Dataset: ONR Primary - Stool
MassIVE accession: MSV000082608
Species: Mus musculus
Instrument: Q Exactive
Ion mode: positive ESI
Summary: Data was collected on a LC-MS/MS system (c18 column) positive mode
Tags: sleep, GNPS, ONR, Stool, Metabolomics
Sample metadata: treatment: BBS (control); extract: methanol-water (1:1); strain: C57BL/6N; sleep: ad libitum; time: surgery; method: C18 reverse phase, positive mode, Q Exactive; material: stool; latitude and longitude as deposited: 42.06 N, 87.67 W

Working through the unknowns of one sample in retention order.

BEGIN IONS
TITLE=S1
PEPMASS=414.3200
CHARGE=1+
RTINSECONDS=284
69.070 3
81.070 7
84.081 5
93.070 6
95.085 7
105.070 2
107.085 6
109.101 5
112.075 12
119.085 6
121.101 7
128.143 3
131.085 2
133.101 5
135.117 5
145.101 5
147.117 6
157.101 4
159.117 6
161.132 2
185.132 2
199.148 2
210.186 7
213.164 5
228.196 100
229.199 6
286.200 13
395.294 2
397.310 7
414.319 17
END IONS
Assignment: C23H44NO5+; most likely C23H43NO5 as [M+H]+. No structure assigned. This scan alone may not settle the call. Confidence 0.77.
Assigned peaks: m/z 81.070 C6H9+ | m/z 84.081 C5H10N+ | m/z 93.070 C7H9+ | m/z 95.085 C7H11+ | m/z 107.085 C8H11+ | m/z 109.101 C8H13+ | m/z 112.075 C6H10NO+ | m/z 119.085 C9H11+ | m/z 121.101 C9H13+ | m/z 133.101 C10H13+ | m/z 135.117 C10H15+ | m/z 145.101 C11H13+ | m/z 147.117 C11H15+ | m/z 157.101 C12H13+ | m/z 159.117 C12H15+ | m/z 210.186 C13H24NO+ | m/z 213.164 C16H21+ | m/z 228.196 C13H26NO2+ | m/z 286.200 C15H28NO4+ | m/z 414.319 precursor

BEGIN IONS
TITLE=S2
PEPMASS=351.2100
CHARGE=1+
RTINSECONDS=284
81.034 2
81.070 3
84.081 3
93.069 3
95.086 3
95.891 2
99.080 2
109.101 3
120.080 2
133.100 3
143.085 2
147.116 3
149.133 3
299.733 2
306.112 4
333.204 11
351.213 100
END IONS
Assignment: Fragments with one fitting formula: 149.133 C11H17+, 147.116 C11H15+, 143.085 C11H11+, 133.100 C10H13+, 120.080 C8H10N+, 109.101 C8H13+, 99.080 C6H11O+, 95.086 C7H11+, 93.069 C7H9+, 84.081 C5H10N+, 81.070 C6H9+, 81.034 C5H5O+.

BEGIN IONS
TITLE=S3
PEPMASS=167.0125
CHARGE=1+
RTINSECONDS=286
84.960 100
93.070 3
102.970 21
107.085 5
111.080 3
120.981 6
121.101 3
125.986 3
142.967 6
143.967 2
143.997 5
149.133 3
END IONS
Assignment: Likely calcium adduct ion: CaC5H7N2O2+. Confidence 0.86.

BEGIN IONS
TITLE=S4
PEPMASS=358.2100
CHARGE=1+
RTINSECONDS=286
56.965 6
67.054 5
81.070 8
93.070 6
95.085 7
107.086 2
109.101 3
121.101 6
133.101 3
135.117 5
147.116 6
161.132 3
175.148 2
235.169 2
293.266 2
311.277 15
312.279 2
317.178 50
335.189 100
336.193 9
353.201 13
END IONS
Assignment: Fragments with one fitting formula: 147.116 C11H15+, 135.117 C10H15+, 121.101 C9H13+, 95.085 C7H11+, 93.070 C7H9+, 81.070 C6H9+, 67.054 C5H7+.

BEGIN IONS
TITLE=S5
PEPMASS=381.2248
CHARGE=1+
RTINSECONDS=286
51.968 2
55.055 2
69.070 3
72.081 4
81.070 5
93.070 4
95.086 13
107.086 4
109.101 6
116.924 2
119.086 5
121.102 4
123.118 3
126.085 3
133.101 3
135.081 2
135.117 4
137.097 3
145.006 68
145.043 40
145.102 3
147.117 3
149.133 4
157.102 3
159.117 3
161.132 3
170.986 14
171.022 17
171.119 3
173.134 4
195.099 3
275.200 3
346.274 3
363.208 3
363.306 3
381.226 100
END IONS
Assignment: Best ion formula, uncertain: C19H34NaO6+. Another ion of the same compound would help confirm this.

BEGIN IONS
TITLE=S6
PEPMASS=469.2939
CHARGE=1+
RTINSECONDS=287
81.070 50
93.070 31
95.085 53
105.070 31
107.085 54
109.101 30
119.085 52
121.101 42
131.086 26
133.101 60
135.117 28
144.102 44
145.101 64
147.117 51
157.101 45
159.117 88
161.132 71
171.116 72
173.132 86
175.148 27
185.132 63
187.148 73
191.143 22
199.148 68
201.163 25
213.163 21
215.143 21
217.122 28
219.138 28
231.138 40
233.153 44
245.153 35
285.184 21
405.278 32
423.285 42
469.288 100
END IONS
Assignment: Precursor loses CH2O2 + H2O to 405.278. Fragments with one fitting formula: 173.132 C13H17+, 171.116 C13H15+, 161.132 C12H17+, 159.117 C12H15+, 157.101 C12H13+, 147.117 C11H15+, 145.101 C11H13+, 144.102 C7H14NO2+, 135.117 C10H15+, 133.101 C10H13+, 131.086 C10H11+, 121.101 C9H13+, 119.085 C9H11+, 109.101 C8H13+, 107.085 C8H11+, 105.070 C8H9+, 95.085 C7H11+, 93.070 C7H9+, 81.070 C6H9+.

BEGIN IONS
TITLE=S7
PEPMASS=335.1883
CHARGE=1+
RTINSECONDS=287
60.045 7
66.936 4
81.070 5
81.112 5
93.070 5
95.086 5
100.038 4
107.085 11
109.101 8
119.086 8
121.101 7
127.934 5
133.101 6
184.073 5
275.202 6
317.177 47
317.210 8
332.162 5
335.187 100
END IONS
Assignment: Best ion formula, uncertain: C19H28ClN2O+. This scan alone may not settle the call. Confidence 0.82.
Assigned peaks: m/z 60.045 C2H6NO+ | m/z 81.070 C6H9+ | m/z 93.070 C7H9+ | m/z 95.086 C7H11+ | m/z 107.085 C8H11+ | m/z 109.101 C8H13+ | m/z 119.086 C9H11+ | m/z 121.101 C9H13+ | m/z 133.101 C10H13+ | m/z 317.177 C19H26ClN2+ (H2O lost) | m/z 335.187 precursor

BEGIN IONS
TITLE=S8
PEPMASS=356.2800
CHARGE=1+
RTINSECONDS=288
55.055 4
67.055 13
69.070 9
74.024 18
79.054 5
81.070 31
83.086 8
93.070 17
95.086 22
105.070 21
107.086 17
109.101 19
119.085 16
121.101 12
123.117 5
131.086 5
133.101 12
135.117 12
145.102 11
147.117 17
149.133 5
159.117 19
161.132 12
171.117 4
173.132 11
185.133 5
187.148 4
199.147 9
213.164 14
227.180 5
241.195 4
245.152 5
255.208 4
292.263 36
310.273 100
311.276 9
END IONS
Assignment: C20H38NO4+; most likely C20H37NO4 as [M+H]+. No structure assigned. This scan alone may not settle the call. Confidence 0.86.
Assigned peaks: m/z 67.055 C5H7+ | m/z 69.070 C5H9+ | m/z 74.024 C2H4NO2+ | m/z 79.054 C6H7+ | m/z 81.070 C6H9+ | m/z 83.086 C6H11+ | m/z 93.070 C7H9+ | m/z 95.086 C7H11+ | m/z 105.070 C8H9+ | m/z 107.086 C8H11+ | m/z 109.101 C8H13+ | m/z 119.085 C9H11+ | m/z 121.101 C9H13+ | m/z 123.117 C9H15+ | m/z 131.086 C10H11+ | m/z 133.101 C10H13+ | m/z 135.117 C10H15+ | m/z 145.102 C11H13+ | m/z 147.117 C11H15+ | m/z 149.133 C11H17+ | m/z 159.117 C12H15+ | m/z 161.132 C12H17+ | m/z 171.117 C13H15+ | m/z 173.132 C13H17+ | m/z 185.133 C14H17+ | m/z 187.148 C14H19+ | m/z 227.180 C17H23+ | m/z 241.195 C18H25+ | m/z 292.263 C19H34NO+ (CH2O2 + H2O lost) | m/z 310.273 C19H36NO2+ (CH2O2 lost)
Structure candidates for C20H37NO4 [M+H]+, most likely first: 18-(carboxymethylamino)octadec-9-enoic acid, O=C(O)CCCCCCCC=CCCCCCCCCNCC(=O)O: 0.06 | NC(CCCCCCCCC=CCCCCCCCC(=O)O)C(=O)O (in silico): 0.05 | none of these: 0.89

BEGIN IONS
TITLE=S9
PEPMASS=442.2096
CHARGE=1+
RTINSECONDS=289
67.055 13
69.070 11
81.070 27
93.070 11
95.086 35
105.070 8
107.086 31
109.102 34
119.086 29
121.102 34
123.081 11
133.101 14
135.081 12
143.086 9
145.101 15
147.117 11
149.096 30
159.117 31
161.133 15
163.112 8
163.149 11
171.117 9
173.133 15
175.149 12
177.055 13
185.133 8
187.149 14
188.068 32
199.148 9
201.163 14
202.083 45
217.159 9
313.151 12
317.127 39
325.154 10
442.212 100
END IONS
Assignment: Best ion formula, uncertain: C25H29N3NaO3+. Confidence 0.54.
Assigned peaks: m/z 67.055 C5H7+ | m/z 69.070 C5H9+ | m/z 81.070 C6H9+ | m/z 93.070 C7H9+ | m/z 95.086 C7H11+ | m/z 105.070 C8H9+ | m/z 107.086 C8H11+ | m/z 109.102 C8H13+ | m/z 119.086 C9H11+ | m/z 121.102 C9H13+ | m/z 123.081 C8H11O+ | m/z 133.101 C10H13+ | m/z 135.081 C9H11O+ | m/z 143.086 C11H11+ | m/z 145.101 C11H13+ | m/z 147.117 C11H15+ | m/z 149.096 C10H13O+ | m/z 159.117 C12H15+ | m/z 161.133 C12H17+ | m/z 163.112 C11H15O+ | m/z 171.117 C13H15+ | m/z 175.149 C13H19+ | m/z 177.055 C10H9O3+ | m/z 185.133 C14H17+ | m/z 187.149 C14H19+ | m/z 188.068 C9H11NNaO2+ | m/z 199.148 C15H19+ | m/z 201.163 C15H21+ | m/z 217.159 C15H21O+ | m/z 325.154 C19H21N2O3+ | m/z 442.212 precursor

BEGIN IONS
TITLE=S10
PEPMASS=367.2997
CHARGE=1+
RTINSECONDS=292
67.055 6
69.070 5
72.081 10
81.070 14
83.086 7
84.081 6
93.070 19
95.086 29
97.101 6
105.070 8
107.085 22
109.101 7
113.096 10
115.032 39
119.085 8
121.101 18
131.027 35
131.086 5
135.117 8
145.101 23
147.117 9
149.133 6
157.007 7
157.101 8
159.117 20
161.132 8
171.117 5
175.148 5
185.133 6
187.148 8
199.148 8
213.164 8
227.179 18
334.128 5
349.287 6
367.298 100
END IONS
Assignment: Fragments with one fitting formula: 171.117 C13H15+, 161.132 C12H17+, 159.117 C12H15+, 157.101 C12H13+, 149.133 C11H17+, 147.117 C11H15+, 145.101 C11H13+, 135.117 C10H15+, 131.086 C10H11+, 121.101 C9H13+, 119.085 C9H11+, 113.096 C7H13O+, 109.101 C8H13+, 107.085 C8H11+, 105.070 C8H9+, 97.101 C7H13+, 95.086 C7H11+, 93.070 C7H9+, 84.081 C5H10N+, 83.086 C6H11+, 81.070 C6H9+, 72.081 C4H10N+, 69.070 C5H9+, 67.055 C5H7+.

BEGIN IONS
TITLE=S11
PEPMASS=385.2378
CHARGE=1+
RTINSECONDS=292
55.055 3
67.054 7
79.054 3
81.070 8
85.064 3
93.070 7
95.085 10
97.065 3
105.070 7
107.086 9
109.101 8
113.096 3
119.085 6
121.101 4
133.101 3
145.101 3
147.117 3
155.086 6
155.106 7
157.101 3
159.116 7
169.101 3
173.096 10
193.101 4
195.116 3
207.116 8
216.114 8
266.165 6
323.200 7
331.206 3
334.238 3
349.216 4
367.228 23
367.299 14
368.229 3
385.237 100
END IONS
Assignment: Best ion formula, uncertain: C24H33O4+. Confidence 0.87.
Assigned peaks: m/z 55.055 C4H7+ | m/z 67.054 C5H7+ | m/z 79.054 C6H7+ | m/z 81.070 C6H9+ | m/z 85.064 C5H9O+ | m/z 93.070 C7H9+ | m/z 95.085 C7H11+ | m/z 97.065 C6H9O+ | m/z 105.070 C8H9+ | m/z 107.086 C8H11+ | m/z 109.101 C8H13+ | m/z 113.096 C7H13O+ | m/z 119.085 C9H11+ | m/z 121.101 C9H13+ | m/z 133.101 C10H13+ | m/z 145.101 C11H13+ | m/z 147.117 C11H15+ | m/z 155.086 C12H11+ | m/z 155.106 C9H15O2+ | m/z 157.101 C12H13+ | m/z 159.116 C12H15+ | m/z 169.101 C13H13+ | m/z 173.096 C12H13O+ | m/z 193.101 C15H13+ | m/z 195.116 C15H15+ | m/z 207.116 C16H15+ | m/z 216.114 C14H16O2+• | m/z 266.165 C19H22O+• | m/z 323.200 C22H27O2+ (C2H6O2 lost) | m/z 331.206 C24H27O+ (3 H2O lost) | m/z 349.216 C24H29O2+ (2 H2O lost) | m/z 367.228 C24H31O3+ (H2O lost) | m/z 385.237 precursor

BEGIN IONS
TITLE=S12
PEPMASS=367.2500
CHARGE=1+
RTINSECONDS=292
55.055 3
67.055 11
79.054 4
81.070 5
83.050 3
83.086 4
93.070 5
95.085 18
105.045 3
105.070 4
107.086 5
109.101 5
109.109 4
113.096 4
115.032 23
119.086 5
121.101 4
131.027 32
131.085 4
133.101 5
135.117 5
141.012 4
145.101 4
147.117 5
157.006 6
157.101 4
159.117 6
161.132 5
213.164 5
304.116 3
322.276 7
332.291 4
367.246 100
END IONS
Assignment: Fragments with one fitting formula: 161.132 C12H17+, 159.117 C12H15+, 157.101 C12H13+, 147.117 C11H15+, 145.101 C11H13+, 135.117 C10H15+, 133.101 C10H13+, 131.085 C10H11+, 121.101 C9H13+, 119.086 C9H11+, 113.096 C7H13O+, 109.101 C8H13+, 107.086 C8H11+, 105.070 C8H9+, 105.045 C6H5N2+, 95.085 C7H11+, 93.070 C7H9+, 83.086 C6H11+, 83.050 C5H7O+, 81.070 C6H9+, 79.054 C6H7+, 67.055 C5H7+, 55.055 C4H7+.

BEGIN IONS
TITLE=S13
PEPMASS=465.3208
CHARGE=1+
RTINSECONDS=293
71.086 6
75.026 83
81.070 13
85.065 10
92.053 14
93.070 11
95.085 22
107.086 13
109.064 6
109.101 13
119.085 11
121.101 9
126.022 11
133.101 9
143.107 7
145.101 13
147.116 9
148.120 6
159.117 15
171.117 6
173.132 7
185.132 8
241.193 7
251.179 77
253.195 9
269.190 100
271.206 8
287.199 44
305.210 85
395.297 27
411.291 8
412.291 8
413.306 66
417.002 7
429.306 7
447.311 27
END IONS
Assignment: C27H45O6+; most likely C27H44O6 as [M+H]+. No structure assigned. Confidence 0.92.
Assigned peaks: m/z 71.086 C5H11+ | m/z 81.070 C6H9+ | m/z 85.065 C5H9O+ | m/z 93.070 C7H9+ | m/z 95.085 C7H11+ | m/z 107.086 C8H11+ | m/z 109.064 C7H9O+ | m/z 109.101 C8H13+ | m/z 119.085 C9H11+ | m/z 121.101 C9H13+ | m/z 133.101 C10H13+ | m/z 143.107 C8H15O2+ | m/z 145.101 C11H13+ | m/z 147.116 C11H15+ | m/z 159.117 C12H15+ | m/z 171.117 C13H15+ | m/z 173.132 C13H17+ | m/z 185.132 C14H17+ | m/z 251.179 C19H23+ | m/z 253.195 C19H25+ | m/z 271.206 C19H27O+ | m/z 287.199 C19H27O2+ | m/z 305.210 C19H29O3+ | m/z 447.311 C27H43O5+ (H2O lost)
Structure candidates for C27H44O6 [M+H]+, most likely first: atroviolacegenin, CC1C2C(CC3C4CC(O)C5CC(O)C(O)CC5(C)C4CCC32C)OC12CCC(CO)CO2: 0.24 | none of these: 0.76

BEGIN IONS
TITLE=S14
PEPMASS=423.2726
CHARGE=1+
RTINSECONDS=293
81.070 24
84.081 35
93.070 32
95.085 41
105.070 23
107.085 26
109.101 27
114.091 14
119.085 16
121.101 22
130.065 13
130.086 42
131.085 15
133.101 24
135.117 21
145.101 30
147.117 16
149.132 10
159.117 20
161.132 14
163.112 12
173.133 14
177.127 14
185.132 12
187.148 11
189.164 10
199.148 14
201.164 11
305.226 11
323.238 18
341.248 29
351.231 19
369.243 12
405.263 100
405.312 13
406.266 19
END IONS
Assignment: Precursor loses H2O to 405.263. Fragments with one fitting formula: 173.133 C13H17+, 163.112 C11H15O+, 161.132 C12H17+, 159.117 C12H15+, 149.132 C11H17+, 147.117 C11H15+, 145.101 C11H13+, 135.117 C10H15+, 133.101 C10H13+, 131.085 C10H11+, 130.086 C6H12NO2+, 130.065 C9H8N+, 121.101 C9H13+, 119.085 C9H11+, 114.091 C6H12NO+, 109.101 C8H13+, 107.085 C8H11+, 105.070 C8H9+, 95.085 C7H11+, 93.070 C7H9+, 84.081 C5H10N+, 81.070 C6H9+.

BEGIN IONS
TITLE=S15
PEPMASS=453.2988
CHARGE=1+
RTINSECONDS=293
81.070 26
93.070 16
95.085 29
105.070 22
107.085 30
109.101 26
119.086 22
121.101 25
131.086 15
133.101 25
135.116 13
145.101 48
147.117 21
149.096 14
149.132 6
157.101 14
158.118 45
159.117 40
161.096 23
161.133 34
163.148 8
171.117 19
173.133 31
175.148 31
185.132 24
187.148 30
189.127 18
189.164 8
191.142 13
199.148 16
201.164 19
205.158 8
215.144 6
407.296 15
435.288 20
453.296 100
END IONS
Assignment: Precursor loses H2O to 435.288. Fragments with one fitting formula: 173.133 C13H17+, 171.117 C13H15+, 163.148 C12H19+, 161.133 C12H17+, 159.117 C12H15+, 158.118 C8H16NO2+, 157.101 C12H13+, 149.132 C11H17+, 149.096 C10H13O+, 147.117 C11H15+, 145.101 C11H13+, 135.116 C10H15+, 133.101 C10H13+, 131.086 C10H11+, 121.101 C9H13+, 119.086 C9H11+, 109.101 C8H13+, 107.085 C8H11+, 105.070 C8H9+, 95.085 C7H11+, 93.070 C7H9+, 81.070 C6H9+.

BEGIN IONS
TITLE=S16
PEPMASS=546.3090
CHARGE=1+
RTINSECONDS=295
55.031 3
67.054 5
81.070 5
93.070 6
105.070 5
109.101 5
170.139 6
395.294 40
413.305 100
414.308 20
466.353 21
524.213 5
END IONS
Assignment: The ion is C27H48NO8S+. This scan alone may not settle the call.
